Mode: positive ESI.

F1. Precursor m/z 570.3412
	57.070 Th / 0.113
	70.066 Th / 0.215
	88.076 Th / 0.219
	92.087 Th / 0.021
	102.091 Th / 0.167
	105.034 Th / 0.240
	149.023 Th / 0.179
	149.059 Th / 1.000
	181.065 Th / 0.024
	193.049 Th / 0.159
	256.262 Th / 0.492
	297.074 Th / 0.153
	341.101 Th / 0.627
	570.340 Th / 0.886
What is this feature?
By mass alone: 102.091 C5H12NO+, 88.076 C4H10NO+. Collision energy 27.5.

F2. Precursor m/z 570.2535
	85.029 Th / 0.042 <C4H5O2+>
	129.070 Th / 0.076 <C10H9+>
	131.085 Th / 0.093 <C10H11+>
	141.069 Th / 0.062 <C11H9+>
	157.064 Th / 0.086 <C11H9O+>
	158.072 Th / 0.032
	159.080 Th / 0.087 <C11H11O+>
	169.064 Th / 0.059 <C12H9O+>
	174.067 Th / 0.196 <C11H10O2+•>
	186.067 Th / 0.047
	189.090 Th / 0.364 <C12H13O2+>
	191.106 Th / 0.032
	201.090 Th / 0.147 <C13H13O2+>
	219.101 Th / 1.000 <C13H15O3+>
What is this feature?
[M+NH4]+ of C27H36O12; a weak lead is COc1cc2c(cc1O)C(c1cc(OC)c(O)c(OC)c1)C(CO)C(COC1OC(CO)C(O)C(O)C1O)C2 or something close to it. Collision energy 27.5.
Ranked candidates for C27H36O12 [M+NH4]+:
5'-Methoxyisolariciresinol 3alpha-O-beta-glucopyranoside, COc1cc2c(cc1O)C(c1cc(OC)c(O)c(OC)c1)C(COC1OC(CO)C(O)C(O)C1O)C(CO)C2 0.07
COc1cc2c(cc1O)C(c1cc(OC)c(O)c(OC)c1)C(CO)C(COC1OC(CO)C(O)C(O)C1O)C2 0.06
not listed 0.87

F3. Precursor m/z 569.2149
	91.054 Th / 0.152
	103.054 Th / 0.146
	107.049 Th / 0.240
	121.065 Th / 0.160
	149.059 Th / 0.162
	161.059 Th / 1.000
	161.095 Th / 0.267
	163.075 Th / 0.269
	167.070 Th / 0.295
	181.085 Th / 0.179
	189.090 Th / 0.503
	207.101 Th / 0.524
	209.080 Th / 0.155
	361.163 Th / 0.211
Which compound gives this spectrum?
Ranked ion formulas (unconfirmed): C34H33O8+, score 0.55. The first would be C34H32O8 as [M+H]+. Assuming C34H33O8+: fragment formulas: 361.163 C20H25O6+, 209.080 C11H13O4+, 207.101 C12H15O3+, 189.090 C12H13O2+, 181.085 C10H13O3+, 167.070 C9H11O3+, 163.075 C10H11O2+, 161.095 C11H13O+, 161.059 C10H9O2+, 149.059 C9H9O2+, 121.065 C8H9O+, 107.049 C7H7O+, 103.054 C8H7+, 91.054 C7H7+. Collision energy 27.5.

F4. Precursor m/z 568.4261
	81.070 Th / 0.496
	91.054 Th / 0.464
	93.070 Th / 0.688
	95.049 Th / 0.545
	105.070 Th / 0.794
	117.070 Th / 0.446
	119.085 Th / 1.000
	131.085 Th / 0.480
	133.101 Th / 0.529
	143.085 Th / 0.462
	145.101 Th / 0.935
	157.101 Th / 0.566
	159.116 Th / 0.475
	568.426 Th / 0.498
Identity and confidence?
Ranked ion formulas (unconfirmed): C36H59NO2P+, score 0.10. By mass alone: 159.116 C12H15+, 157.101 C12H13+, 145.101 C11H13+, 133.101 C10H13+, 131.085 C10H11+, 119.085 C9H11+, 117.070 C9H9+, 105.070 C8H9+, 95.049 C6H7O+, 93.070 C7H9+, 91.054 C7H7+, 81.070 C6H9+. Possible markers: 91.054 (benzyl or tropylium). Collision energy 27.5.

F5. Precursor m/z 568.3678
	55.055 Th / 0.279 <C4H7+>
	67.055 Th / 0.353 <C5H7+>
	69.034 Th / 0.415 <C4H5O+>
	69.070 Th / 0.350 <C5H9+>
	81.070 Th / 0.632 <C6H9+>
	83.086 Th / 0.334 <C6H11+>
	85.029 Th / 1.000 <C4H5O2+>
	87.008 Th / 0.535 <C3H3O3+>
	95.086 Th / 0.373 <C7H11+>
	97.029 Th / 0.306 <C5H5O2+>
	105.018 Th / 0.422 <C3H5O4+>
	109.029 Th / 0.265 <C6H5O2+>
	127.039 Th / 0.507 <C6H7O3+>
	285.278 Th / 0.322 <C18H37O2+>
What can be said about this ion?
Best ion formula, uncertain: C27H54NO11+. Collision energy 27.5.

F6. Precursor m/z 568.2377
	85.029 Th / 0.231 <C4H5O2+>
	137.059 Th / 1.000 <C8H9O2+>
	145.064 Th / 0.341 <C10H9O+>
	160.051 Th / 0.162 <C10H8O2+•>
	167.070 Th / 0.367 <C9H11O3+>
	173.059 Th / 0.449 <C11H9O2+>
	175.075 Th / 0.832 <C11H11O2+>
	187.075 Th / 0.359 <C12H11O2+>
	190.062 Th / 0.186 <C11H10O3+•>
	205.085 Th / 0.530 <C12H13O3+>
	217.085 Th / 0.339 <C13H13O3+>
	235.095 Th / 0.273 <C13H15O4+>
	265.106 Th / 0.207 <C14H17O5+>
	371.148 Th / 0.176 <C21H23O6+>
Which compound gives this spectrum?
[M+NH4]+ of C27H34O12; a weak lead is Isoeucommin A, COc1cc(C2OCC3C(c4cc(OC)c(O)c(OC)c4)OCC23)ccc1OC1OC(CO)C(O)C(O)C1O or something close to it. Collision energy 27.5.
Ranked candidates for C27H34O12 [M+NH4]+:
Eucommin A, COc1cc(C2OCC3C(c4cc(OC)c(OC5OC(CO)C(O)C(O)C5O)c(OC)c4)OCC23)ccc1O 0.16
Isoeucommin A, COc1cc(C2OCC3C(c4cc(OC)c(O)c(OC)c4)OCC23)ccc1OC1OC(CO)C(O)C(O)C1O 0.08
not listed 0.76

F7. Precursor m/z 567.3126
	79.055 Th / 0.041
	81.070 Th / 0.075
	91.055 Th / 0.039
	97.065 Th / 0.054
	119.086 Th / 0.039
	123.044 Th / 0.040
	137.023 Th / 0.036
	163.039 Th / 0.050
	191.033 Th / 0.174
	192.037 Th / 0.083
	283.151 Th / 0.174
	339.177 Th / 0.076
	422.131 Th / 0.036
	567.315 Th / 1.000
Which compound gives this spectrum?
By mass alone: 123.044 C7H7O2+, 119.086 C9H11+, 97.065 C6H9O+, 91.055 C7H7+, 81.070 C6H9+, 79.055 C6H7+. Possible markers: 91.055 (benzyl or tropylium). Collision energy 27.5.

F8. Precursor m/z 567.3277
	56.965 Th / 0.015
	67.055 Th / 0.012 <C5H7+>
	81.070 Th / 0.018 <C6H9+>
	95.085 Th / 0.017 <C7H11+>
	107.085 Th / 0.016 <C8H11+>
	115.027 Th / 0.013
	119.085 Th / 0.017 <C9H11+>
	131.085 Th / 0.018 <C10H11+>
	145.101 Th / 0.014 <C11H13+>
	272.146 Th / 0.015
	335.261 Th / 0.013
	507.307 Th / 0.083 <C30H44NaO5+ (loss of C2H4O2)>
	547.318 Th / 0.015
	567.327 Th / 1.000 <precursor>
Which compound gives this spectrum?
Best ion formula, uncertain: C32H48NaO7+. Collision energy 27.5.
Ranked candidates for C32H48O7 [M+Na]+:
Hovenidulcigenin A, CC(=O)OC(CC1C=C(C)C(=O)O1)C(C)C1CCC2C3(C)CCC(O)C(C)(C)C3CCC2(C)C12COC(=O)C2 0.16
not listed 0.84

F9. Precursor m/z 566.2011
	123.044 Th / 0.301 <C7H7O2+>
	135.044 Th / 0.138 <C8H7O2+>
	139.039 Th / 0.084 <C7H7O3+>
	147.044 Th / 0.140 <C9H7O2+>
	161.059 Th / 0.126 <C10H9O2+>
	163.039 Th / 0.196 <C9H7O3+>
	167.033 Th / 0.064 <C8H7O4+>
	189.091 Th / 0.135 <C12H13O2+>
	191.033 Th / 1.000 <C10H7O4+>
	231.101 Th / 0.081 <C14H15O3+>
	259.096 Th / 0.124 <C15H15O4+>
	325.070 Th / 0.066 <C18H13O6+>
	343.080 Th / 0.308 <C18H15O7+>
	397.127 Th / 0.125 <C22H21O7+>
Best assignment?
Best ion formula, uncertain: C30H32NO10+. Collision energy 27.5.

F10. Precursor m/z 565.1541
	121.028 Th / 0.511 <C7H5O2+>
	283.059 Th / 0.558
	295.059 Th / 1.000 <C17H11O5+>
	307.060 Th / 0.639 <C18H11O5+>
	321.075 Th / 0.868 <C19H13O5+>
	325.070 Th / 0.710 <C18H13O6+>
	337.069 Th / 0.791
	349.069 Th / 0.866
	367.080 Th / 0.510 <C20H15O7+>
	379.081 Th / 0.623
	391.079 Th / 0.593
	409.090 Th / 0.594
	427.101 Th / 0.690 <C22H19O9+>
	511.120 Th / 0.785
What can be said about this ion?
[M+H]+ of C26H28O14; probably O=c1cc(-c2ccc(O)cc2)oc2c(C3OC(CO)C(O)C(O)C3O)c(O)c(C3OC(CO)C(O)C3O)c(O)c12 or a near isomer. Collision energy 27.5.

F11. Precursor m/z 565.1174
	69.034 Th / 0.116 <C4H5O+>
	81.034 Th / 0.115 <C5H5O+>
	85.029 Th / 0.146 <C4H5O2+>
	87.008 Th / 0.087 <C3H3O3+>
	97.029 Th / 0.053 <C5H5O2+>
	100.112 Th / 0.048
	109.028 Th / 0.077 <C6H5O2+>
	127.039 Th / 0.086 <C6H7O3+>
	153.018 Th / 0.105 <C7H5O4+>
	159.028 Th / 0.045 <C6H7O5+>
	274.046 Th / 0.056
	285.038 Th / 0.055 <C15H9O6+>
	302.041 Th / 0.157 <C15H10O7+•>
	317.064 Th / 1.000 <C16H13O7+>
Best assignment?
[M+H]+ of C25H24O15; probably Isorhamnetin 3-(6''-malonylglucoside), COc1cc(-c2oc3cc(O)cc(O)c3c(=O)c2OC2OC(COC(=O)CC(=O)O)C(O)C(O)C2O)ccc1O or a near isomer. Collision energy 27.5.
Ranked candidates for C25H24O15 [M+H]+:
Isorhamnetin 3-(6''-malonylglucoside), COc1cc(-c2oc3cc(O)cc(O)c3c(=O)c2OC2OC(COC(=O)CC(=O)O)C(O)C(O)C2O)ccc1O 0.47
not listed 0.53

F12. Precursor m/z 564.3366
	69.034 Th / 0.168 <C4H5O+>
	69.070 Th / 0.164 <C5H9+>
	81.070 Th / 0.510 <C6H9+>
	85.029 Th / 1.000 <C4H5O2+>
	93.070 Th / 0.328 <C7H9+>
	95.086 Th / 0.277 <C7H11+>
	97.029 Th / 0.228 <C5H5O2+>
	107.086 Th / 0.227 <C8H11+>
	109.101 Th / 0.196 <C8H13+>
	121.101 Th / 0.459 <C9H13+>
	127.039 Th / 0.240 <C6H7O3+>
	145.049 Th / 0.330 <C6H9O4+>
	149.132 Th / 0.174 <C11H17+>
	163.059 Th / 0.158 <C6H11O5+>
Which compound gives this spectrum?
[M+NH4]+ of C27H46O11; a weak lead is CC(C)=CCCC(C)=CCCC(C)=CCOC1OC(CO)C(OC2OC(CO)C(O)C(O)C2O)C(O)C1O or something close to it. Collision energy 27.5.
Ranked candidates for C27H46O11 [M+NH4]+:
CC(C)=CCCC(C)=CCCC(C)=CCOC1OC(CO)C(OC2OC(CO)C(O)C(O)C2O)C(O)C1O 0.16
CC(C)=CCCC(C)=CCCC(C)=CCOC1OC(COC2OC(CO)C(O)C(O)C2O)C(O)C(O)C1O (in silico) 0.04
not listed 0.80

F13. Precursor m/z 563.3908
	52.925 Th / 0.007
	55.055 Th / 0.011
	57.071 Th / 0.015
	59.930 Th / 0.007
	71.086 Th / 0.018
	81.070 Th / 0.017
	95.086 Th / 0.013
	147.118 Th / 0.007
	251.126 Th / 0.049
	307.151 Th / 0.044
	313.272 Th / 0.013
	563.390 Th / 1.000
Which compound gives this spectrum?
By mass alone: 95.086 C7H11+, 81.070 C6H9+, 55.055 C4H7+. Collision energy 27.5.

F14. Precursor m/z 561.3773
	55.055 Th / 0.500 <C4H7+>
	67.055 Th / 0.839 <C5H7+>
	79.055 Th / 0.537 <C6H7+>
	81.070 Th / 0.737 <C6H9+>
	91.054 Th / 0.398 <C7H7+>
	93.070 Th / 0.645 <C7H9+>
	95.086 Th / 0.441 <C7H11+>
	105.070 Th / 0.468 <C8H9+>
	107.086 Th / 0.346 <C8H11+>
	119.085 Th / 0.376 <C9H11+>
	131.085 Th / 0.303 <C10H11+>
	145.101 Th / 0.289 <C11H13+>
	543.367 Th / 1.000 <C33H51O6+ (loss of H2O)>
	561.378 Th / 0.341 <precursor>
Which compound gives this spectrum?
Likely formula C33H52O7 ([M+H]+, ion C33H53O7+). Collision energy 27.5.

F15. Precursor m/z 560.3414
	55.055 Th / 0.247 <C4H7+>
	57.034 Th / 0.263 <C3H5O+>
	67.055 Th / 0.274 <C5H7+>
	79.055 Th / 0.396 <C6H7+>
	81.034 Th / 0.918 <C5H5O+>
	81.070 Th / 0.304 <C6H9+>
	83.086 Th / 0.275 <C6H11+>
	91.054 Th / 0.328 <C7H7+>
	93.070 Th / 0.315 <C7H9+>
	95.049 Th / 0.302 <C6H7O+>
	193.122 Th / 0.235 <C12H17O2+>
	267.158 Th / 0.407 <C15H23O4+>
	283.153 Th / 0.310 <C15H23O5+>
	475.267 Th / 1.000 <C27H39O7+ (loss of CH11NO3)>
Best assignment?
Likely formula C28H46O10 ([M+NH4]+, ion C28H50NO10+). Collision energy 27.5.

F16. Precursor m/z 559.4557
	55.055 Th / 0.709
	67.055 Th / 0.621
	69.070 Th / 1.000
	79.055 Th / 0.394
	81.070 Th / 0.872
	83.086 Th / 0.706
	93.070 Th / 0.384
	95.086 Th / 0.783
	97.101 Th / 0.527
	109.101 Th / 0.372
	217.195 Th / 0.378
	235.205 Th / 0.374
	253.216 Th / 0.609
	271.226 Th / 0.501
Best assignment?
By mass alone: 109.101 C8H13+, 97.101 C7H13+, 95.086 C7H11+, 93.070 C7H9+, 83.086 C6H11+, 81.070 C6H9+, 79.055 C6H7+. Collision energy 27.5.

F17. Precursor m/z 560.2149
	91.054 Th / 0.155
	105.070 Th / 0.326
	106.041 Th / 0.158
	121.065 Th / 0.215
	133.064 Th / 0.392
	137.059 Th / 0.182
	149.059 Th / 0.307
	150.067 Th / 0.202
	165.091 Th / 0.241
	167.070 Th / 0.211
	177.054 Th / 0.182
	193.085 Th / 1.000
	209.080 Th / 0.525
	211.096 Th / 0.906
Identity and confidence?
Ranked ion formulas (unconfirmed): C25H38NO11S+, score 0.78. Assuming C25H38NO11S+: assigned ions: 211.096 C11H15O4+, 209.080 C11H13O4+, 193.085 C11H13O3+, 177.054 C10H9O3+, 167.070 C9H11O3+, 165.091 C10H13O2+, 149.059 C9H9O2+, 137.059 C8H9O2+, 133.064 C9H9O+, 121.065 C8H9O+, 105.070 C8H9+, 91.054 C7H7+. Collision energy 27.5.

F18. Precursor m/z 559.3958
	57.070 Th / 0.032 <C4H9+>
	92.950 Th / 0.013
	220.224 Th / 0.015
	247.130 Th / 0.025 <C13H20NaO3+>
	257.129 Th / 0.015
	303.157 Th / 0.055 <C16H24NaO4+>
	449.848 Th / 0.016
	559.395 Th / 1.000 <precursor>
What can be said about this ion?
Best ion formula, uncertain: C32H56NaO6+. Collision energy 27.5.

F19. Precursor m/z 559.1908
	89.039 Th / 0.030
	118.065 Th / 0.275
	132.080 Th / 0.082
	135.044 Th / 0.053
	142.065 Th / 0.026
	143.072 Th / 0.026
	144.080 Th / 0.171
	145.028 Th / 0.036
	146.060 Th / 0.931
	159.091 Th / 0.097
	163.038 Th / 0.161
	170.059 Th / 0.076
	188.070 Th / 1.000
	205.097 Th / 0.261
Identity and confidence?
Ranked ion formulas (unconfirmed): C27H31N2O11+, score 0.35. By mass alone: 159.091 C10H11N2+, 144.080 C10H10N+, 132.080 C9H10N+, 118.065 C8H8N+. Collision energy 27.5.

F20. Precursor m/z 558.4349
	57.071 Th / 0.333 <C4H9+>
	67.055 Th / 0.247 <C5H7+>
	71.086 Th / 0.240 <C5H11+>
	81.034 Th / 0.667 <C5H5O+>
	81.070 Th / 0.376 <C6H9+>
	83.086 Th / 0.274 <C6H11+>
	85.029 Th / 0.216 <C4H5O2+>
	95.049 Th / 0.264 <C6H7O+>
	95.086 Th / 0.206 <C7H11+>
	193.122 Th / 0.356 <C12H17O2+>
	211.132 Th / 0.382 <C12H19O3+>
	285.169 Th / 0.367 <C15H25O5+>
	313.272 Th / 0.528 <C19H37O3+>
	523.397 Th / 1.000 <C31H55O6+ (loss of H2O + NH3)>
Which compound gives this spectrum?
Best ion formula, uncertain: C31H60NO7+. Collision energy 27.5.

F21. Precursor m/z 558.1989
	91.054 Th / 0.217 <C7H7+>
	93.034 Th / 0.183 <C6H5O+>
	93.070 Th / 0.112 <C7H9+>
	95.049 Th / 0.111 <C6H7O+>
	103.054 Th / 0.119 <C8H7+>
	106.041 Th / 0.574 <C7H6O+•>
	121.065 Th / 0.628 <C8H9O+>
	125.059 Th / 0.148 <C7H9O2+>
	137.059 Th / 0.111 <C8H9O2+>
	149.059 Th / 0.860 <C9H9O2+>
	153.090 Th / 0.224 <C9H13O2+>
	177.054 Th / 0.406 <C10H9O3+>
	181.085 Th / 0.294 <C10H13O3+>
	209.080 Th / 1.000 <C11H13O4+>
What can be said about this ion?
Likely formula C25H32O11S ([M+NH4]+, ion C25H36NO11S+). Collision energy 27.5.

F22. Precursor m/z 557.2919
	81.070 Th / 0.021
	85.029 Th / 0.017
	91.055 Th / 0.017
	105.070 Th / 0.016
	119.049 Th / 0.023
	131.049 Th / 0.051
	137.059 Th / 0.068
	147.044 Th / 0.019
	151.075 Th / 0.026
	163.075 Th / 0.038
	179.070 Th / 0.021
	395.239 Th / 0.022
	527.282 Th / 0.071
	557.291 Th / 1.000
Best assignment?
Ranked ion formulas (unconfirmed): C26H46NaO11+, score 0.28; C32H45O6S+, score 0.17. Neutral losses: CH2O to 527.282, C6H10O5 to 395.239. By mass alone: 105.070 C8H9+, 91.055 C7H7+, 85.029 C4H5O2+, 81.070 C6H9+. Possible markers: 91.055 (benzyl or tropylium). Collision energy 27.5.

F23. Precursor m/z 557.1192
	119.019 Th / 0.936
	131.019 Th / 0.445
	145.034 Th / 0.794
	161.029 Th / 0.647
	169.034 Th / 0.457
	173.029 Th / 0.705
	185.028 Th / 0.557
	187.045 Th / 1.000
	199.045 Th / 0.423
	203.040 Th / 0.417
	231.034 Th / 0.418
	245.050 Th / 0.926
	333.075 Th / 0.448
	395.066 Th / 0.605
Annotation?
Neutral losses: C6H10O5 to 395.066. Collision energy 27.5.

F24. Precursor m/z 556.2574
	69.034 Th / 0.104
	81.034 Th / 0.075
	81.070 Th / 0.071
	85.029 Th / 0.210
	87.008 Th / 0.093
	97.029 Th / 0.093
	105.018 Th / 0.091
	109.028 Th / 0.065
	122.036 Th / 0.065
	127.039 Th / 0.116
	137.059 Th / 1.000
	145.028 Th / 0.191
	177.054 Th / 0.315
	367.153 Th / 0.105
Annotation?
By mass alone: 127.039 C6H7O3+, 109.028 C6H5O2+, 105.018 C3H5O4+, 97.029 C5H5O2+, 87.008 C3H3O3+, 85.029 C4H5O2+, 81.070 C6H9+, 81.034 C5H5O+. Collision energy 27.5.

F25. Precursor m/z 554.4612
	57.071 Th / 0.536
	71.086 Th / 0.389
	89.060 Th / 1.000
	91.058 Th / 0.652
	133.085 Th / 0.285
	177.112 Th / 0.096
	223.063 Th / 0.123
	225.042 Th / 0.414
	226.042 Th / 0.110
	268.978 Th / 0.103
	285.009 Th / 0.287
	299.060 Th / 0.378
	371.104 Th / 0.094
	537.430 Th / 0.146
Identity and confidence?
Likely formula C29H60O8 ([M+NH4]+, ion C29H64NO8+). Collision energy 27.5.

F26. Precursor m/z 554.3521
	81.070 Th / 0.873 <C6H9+>
	93.070 Th / 0.528 <C7H9+>
	95.086 Th / 0.812 <C7H11+>
	97.029 Th / 0.400 <C5H5O2+>
	107.086 Th / 0.478 <C8H11+>
	109.101 Th / 0.445 <C8H13+>
	111.080 Th / 0.385 <C7H11O+>
	121.101 Th / 0.541 <C9H13+>
	123.117 Th / 0.527 <C9H15+>
	125.096 Th / 0.317 <C8H13O+>
	137.096 Th / 0.383 <C9H13O+>
	303.231 Th / 0.485 <C20H31O2+>
	321.241 Th / 1.000
	339.251 Th / 0.476
What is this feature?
Best ion formula, uncertain: C26H52NO11+. Collision energy 27.5.

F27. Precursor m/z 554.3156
	69.070 Th / 0.152 <C5H9+>
	81.070 Th / 0.152 <C6H9+>
	83.086 Th / 0.090 <C6H11+>
	85.029 Th / 0.302 <C4H5O2+>
	93.070 Th / 0.146 <C7H9+>
	95.086 Th / 0.365 <C7H11+>
	99.081 Th / 0.155 <C6H11O+>
	107.086 Th / 0.393 <C8H11+>
	109.101 Th / 0.099 <C8H13+>
	121.101 Th / 0.641 <C9H13+>
	135.116 Th / 0.139 <C10H15+>
	177.163 Th / 1.000 <C13H21+>
	195.174 Th / 0.173 <C13H23O+>
	213.184 Th / 0.352 <C13H25O2+>
Annotation?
[M+NH4]+ of C25H44O12; a weak lead is CC1=C(CCC(C)OC2OC(CO)C(O)C(O)C2O)C(C)(C)CC(OC2OC(CO)C(O)C(O)C2O)C1 or something close to it. Collision energy 27.5.

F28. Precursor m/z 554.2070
	89.039 Th / 0.027
	111.044 Th / 0.020
	117.033 Th / 0.045 <C8H5O+>
	135.044 Th / 0.149 <C8H7O2+>
	139.038 Th / 0.025
	145.028 Th / 0.138 <C9H5O2+>
	163.038 Th / 1.000 <C9H7O3+>
	355.101 Th / 0.044
Annotation?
Best ion formula, uncertain: C22H36NO15+. Collision energy 27.5.

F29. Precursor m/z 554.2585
	81.070 Th / 0.076 <C6H9+>
	85.029 Th / 0.064 <C4H5O2+>
	137.059 Th / 0.068 <C8H9O2+>
	146.072 Th / 0.065
	151.075 Th / 0.426 <C9H11O2+>
	163.075 Th / 0.081 <C10H11O2+>
	165.090 Th / 0.252 <C10H13O2+>
	175.075 Th / 0.083 <C11H11O2+>
	177.090 Th / 1.000 <C11H13O2+>
	189.090 Th / 0.093 <C12H13O2+>
	221.116 Th / 0.088 <C13H17O3+>
	301.142 Th / 0.088 <C18H21O4+>
	327.158 Th / 0.071 <C20H23O4+>
	345.169 Th / 0.319 <C20H25O5+>
Identity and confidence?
[M+NH4]+ of C27H36O11; probably COc1ccc(C2Oc3c(OC)cc(CCCO)cc3C2COC2OC(CO)C(O)C(O)C2O)cc1OC or a near isomer. Collision energy 27.5.
Ranked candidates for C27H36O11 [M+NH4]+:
COc1ccc(C2Oc3c(OC)cc(CCCO)cc3C2COC2OC(CO)C(O)C(O)C2O)cc1OC 0.48
not listed 0.52

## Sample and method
Species named by the depositors: Nerium oleander
MS platform: Q Exactive
Title: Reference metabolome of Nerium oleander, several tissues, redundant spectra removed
